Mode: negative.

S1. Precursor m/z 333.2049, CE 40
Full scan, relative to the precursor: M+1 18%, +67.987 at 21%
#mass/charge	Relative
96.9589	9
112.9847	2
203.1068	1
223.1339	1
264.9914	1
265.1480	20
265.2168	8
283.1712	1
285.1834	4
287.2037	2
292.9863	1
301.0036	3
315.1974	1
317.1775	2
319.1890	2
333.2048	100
Ion formula probably C20H29O4-. Retention 8.1 min.

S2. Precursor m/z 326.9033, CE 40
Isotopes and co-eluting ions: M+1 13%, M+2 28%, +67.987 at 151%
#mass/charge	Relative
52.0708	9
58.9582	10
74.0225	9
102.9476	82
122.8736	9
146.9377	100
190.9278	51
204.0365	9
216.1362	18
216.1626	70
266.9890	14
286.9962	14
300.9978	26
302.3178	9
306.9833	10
Likely inorganic or metal-containing ion. Confidence 0.80. Retention 8.1 min.

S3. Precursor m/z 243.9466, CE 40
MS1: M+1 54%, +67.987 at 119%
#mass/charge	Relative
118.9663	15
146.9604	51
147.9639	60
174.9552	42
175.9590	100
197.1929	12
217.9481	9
Likely inorganic or metal-containing ion. Confidence 0.80. Retention 8.1 min.

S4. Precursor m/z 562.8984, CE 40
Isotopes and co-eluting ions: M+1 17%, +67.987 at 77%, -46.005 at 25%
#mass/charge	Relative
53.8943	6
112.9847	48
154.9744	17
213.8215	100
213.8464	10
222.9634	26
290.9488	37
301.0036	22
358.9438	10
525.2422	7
Likely inorganic or metal-containing ion. Confidence 0.80. Retention 8.1 min.

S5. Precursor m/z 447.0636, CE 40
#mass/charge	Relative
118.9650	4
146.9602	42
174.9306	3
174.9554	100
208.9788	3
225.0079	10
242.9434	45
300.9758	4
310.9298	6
Likely inorganic or metal-containing ion. Confidence 0.80. The spectrum may be mixed. Retention 8.1 min.

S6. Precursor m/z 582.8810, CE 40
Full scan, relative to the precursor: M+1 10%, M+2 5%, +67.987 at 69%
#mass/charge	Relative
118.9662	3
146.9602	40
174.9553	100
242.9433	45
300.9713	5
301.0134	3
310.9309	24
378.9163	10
Likely inorganic or metal-containing ion. Confidence 0.80. Retention 8.1 min.

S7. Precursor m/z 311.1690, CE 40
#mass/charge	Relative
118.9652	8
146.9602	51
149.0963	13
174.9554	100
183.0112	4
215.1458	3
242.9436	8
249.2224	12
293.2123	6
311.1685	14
Ion formula probably C17H27O3S-. Some main peaks are unassigned, so the spectrum may be mixed. The spectrum may be mixed. Retention 8.1 min.

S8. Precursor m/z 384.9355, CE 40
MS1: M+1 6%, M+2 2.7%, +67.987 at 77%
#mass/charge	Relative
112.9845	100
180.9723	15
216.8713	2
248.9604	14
Reads as salt cluster ion (C6O6F9Na2-). Confidence 0.96. Retention 8.1 min.

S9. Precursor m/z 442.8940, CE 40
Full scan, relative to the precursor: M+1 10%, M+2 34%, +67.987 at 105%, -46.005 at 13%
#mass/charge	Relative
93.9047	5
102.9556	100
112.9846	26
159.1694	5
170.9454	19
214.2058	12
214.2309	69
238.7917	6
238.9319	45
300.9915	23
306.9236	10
Likely inorganic or metal-containing ion. Confidence 0.80. Retention 8.1 min.

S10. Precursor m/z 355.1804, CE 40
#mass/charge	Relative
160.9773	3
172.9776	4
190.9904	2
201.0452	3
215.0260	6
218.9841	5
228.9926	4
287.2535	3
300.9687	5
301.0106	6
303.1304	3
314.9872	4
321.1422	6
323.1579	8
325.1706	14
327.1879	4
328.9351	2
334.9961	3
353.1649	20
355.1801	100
Ion formula probably C21H24FN2O2-. The spectrum may be mixed. Retention 8.1 min.

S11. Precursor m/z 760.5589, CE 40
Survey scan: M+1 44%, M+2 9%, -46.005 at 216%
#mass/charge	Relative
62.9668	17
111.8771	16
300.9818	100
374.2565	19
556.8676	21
Ion formula probably C41H78NO11-. Another ion of the same compound would help confirm this. Retention 8.2 min.

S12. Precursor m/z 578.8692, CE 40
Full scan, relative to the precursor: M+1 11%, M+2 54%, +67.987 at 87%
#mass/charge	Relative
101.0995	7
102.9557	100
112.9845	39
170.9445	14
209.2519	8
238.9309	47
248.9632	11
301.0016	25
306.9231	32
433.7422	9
Likely inorganic or metal-containing ion. Confidence 0.80. Retention 8.2 min.

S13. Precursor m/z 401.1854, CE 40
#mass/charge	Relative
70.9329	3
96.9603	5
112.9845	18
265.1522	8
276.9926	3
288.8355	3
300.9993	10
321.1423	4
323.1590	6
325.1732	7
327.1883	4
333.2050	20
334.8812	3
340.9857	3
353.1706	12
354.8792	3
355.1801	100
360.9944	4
Likely metal adduct ion. Confidence 0.55. The spectrum may be mixed. Retention 8.2 min.

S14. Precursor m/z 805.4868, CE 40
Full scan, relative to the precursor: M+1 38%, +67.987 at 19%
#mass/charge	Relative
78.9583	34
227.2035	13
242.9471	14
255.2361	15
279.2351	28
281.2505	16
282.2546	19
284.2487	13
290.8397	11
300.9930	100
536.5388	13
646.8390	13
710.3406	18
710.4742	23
Tentatively the lipid PI 32:2 (C41H75O13P, [M-H]-). Confidence 0.53. Retention 8.2 min.
Peaks: 78.9583 O3P- | 284.2487 C21H32-• | 300.9930 C7H10O11P-

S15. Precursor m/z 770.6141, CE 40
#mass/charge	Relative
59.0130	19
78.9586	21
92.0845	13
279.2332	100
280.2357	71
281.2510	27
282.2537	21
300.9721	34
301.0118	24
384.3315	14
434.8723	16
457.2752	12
Ion formula probably C44H84NO9-. The spectrum may be mixed. Retention 8.2 min.

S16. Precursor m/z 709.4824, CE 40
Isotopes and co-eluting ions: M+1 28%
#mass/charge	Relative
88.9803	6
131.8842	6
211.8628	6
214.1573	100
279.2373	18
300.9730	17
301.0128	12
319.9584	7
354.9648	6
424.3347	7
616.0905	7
Ion formula probably C40H70O8P-. Another ion of the same compound would help confirm this. Retention 8.2 min.

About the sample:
Organism or sample type: Triticum aestivum
Mass spectrometer: Thermo Q Exactive HF-X Orbitrap
Method: negative polarity, C18
Material: grain
Extract: 80% methanol
Strain: Zhengmai 7698
Sample: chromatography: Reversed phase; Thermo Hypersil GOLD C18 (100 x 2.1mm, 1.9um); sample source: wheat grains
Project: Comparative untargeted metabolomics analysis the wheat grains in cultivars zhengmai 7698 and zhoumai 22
